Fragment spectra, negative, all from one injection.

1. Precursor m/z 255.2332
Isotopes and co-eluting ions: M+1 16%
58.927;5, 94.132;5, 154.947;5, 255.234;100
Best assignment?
The ion is C16H31O2-. Elutes at 703 s. Collision energy 77.

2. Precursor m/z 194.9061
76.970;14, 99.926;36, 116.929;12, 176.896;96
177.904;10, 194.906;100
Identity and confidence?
Reads as inorganic or metal-containing ion. Estimated probability 0.80. Elutes at 703 s. Collision energy 77.

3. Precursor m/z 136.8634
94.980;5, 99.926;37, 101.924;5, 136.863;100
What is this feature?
Reads as inorganic or metal-containing ion. A better scan would help confirm this. Estimated probability 0.78. The spectrum may be mixed. Elutes at 704 s. Collision energy 77.

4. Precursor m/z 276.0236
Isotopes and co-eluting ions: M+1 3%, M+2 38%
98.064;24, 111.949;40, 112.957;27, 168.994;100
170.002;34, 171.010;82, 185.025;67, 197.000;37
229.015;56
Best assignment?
Tentative formulas, best first: C14H8ClFNO2- (score 0.34, explains 52%). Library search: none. Elutes at 704 s. Collision energy 77.

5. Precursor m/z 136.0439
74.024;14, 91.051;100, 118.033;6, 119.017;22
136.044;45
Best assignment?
Ion formula probably C4H10NO2S-. Much of the strong signal is not assigned to this ion. Elutes at 705 s. Collision energy 77.

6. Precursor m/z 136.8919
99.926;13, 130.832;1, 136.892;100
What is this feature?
Reads as inorganic or metal-containing ion. A better scan would help confirm this. Estimated probability 0.77. Elutes at 705 s. Collision energy 77.

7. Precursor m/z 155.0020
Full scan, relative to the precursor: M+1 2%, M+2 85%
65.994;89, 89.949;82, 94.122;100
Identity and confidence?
Ion formula probably C3H7O5S-. A better scan would help confirm this. Much of the strong signal is not assigned to this ion. Elutes at 705 s. Collision energy 77.

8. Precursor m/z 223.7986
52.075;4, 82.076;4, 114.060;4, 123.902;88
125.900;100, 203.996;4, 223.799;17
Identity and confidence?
Reads as inorganic or metal-containing ion. A better scan would help confirm this. Estimated probability 0.78. Elutes at 705 s. Collision energy 77.

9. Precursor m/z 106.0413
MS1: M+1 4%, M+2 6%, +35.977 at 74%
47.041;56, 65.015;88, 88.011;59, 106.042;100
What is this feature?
C5H4N3-; most likely C5H5N3 as [M-H]-. No structure assigned. Elutes at 705 s. Collision energy 77.

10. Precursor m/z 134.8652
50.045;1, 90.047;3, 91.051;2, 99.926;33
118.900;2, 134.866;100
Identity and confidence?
Reads as inorganic or metal-containing ion. Estimated probability 0.65. The spectrum may be mixed. Elutes at 705 s. Collision energy 77.

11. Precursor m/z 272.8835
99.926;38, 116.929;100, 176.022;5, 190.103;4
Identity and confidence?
Reads as inorganic or metal-containing ion. Estimated probability 0.65. Elutes at 706 s. Collision energy 77.

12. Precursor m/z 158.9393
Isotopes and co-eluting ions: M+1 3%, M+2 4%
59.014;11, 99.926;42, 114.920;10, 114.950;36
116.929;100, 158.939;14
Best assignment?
Reads as inorganic or metal-containing ion. Estimated probability 0.80. Elutes at 706 s. Collision energy 77.

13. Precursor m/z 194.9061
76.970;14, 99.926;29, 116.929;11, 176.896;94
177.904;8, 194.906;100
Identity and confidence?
Reads as inorganic or metal-containing ion. Estimated probability 0.80. Elutes at 707 s. Collision energy 77.

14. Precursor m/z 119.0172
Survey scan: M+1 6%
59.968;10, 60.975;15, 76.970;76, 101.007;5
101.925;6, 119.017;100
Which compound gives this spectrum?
Ion formula probably C4H7O2S-. Class: Sulfonyls. Estimated probability 0.51. Elutes at 707 s. Collision energy 77.
Fragment ions: 60.975: CHOS- (loss of C3H6O) | 76.970: CHO2S- (loss of C3H6) | 101.007: C4H5OS- (loss of H2O) | 119.017: C4H7O2S- precursor

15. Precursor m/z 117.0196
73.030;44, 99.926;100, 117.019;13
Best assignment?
The ion is C4H5O4-. The spectrum may be mixed. Elutes at 707 s. Collision energy 77.

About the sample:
Instrument: Thermo Orbitrap Exploris 240
Sample: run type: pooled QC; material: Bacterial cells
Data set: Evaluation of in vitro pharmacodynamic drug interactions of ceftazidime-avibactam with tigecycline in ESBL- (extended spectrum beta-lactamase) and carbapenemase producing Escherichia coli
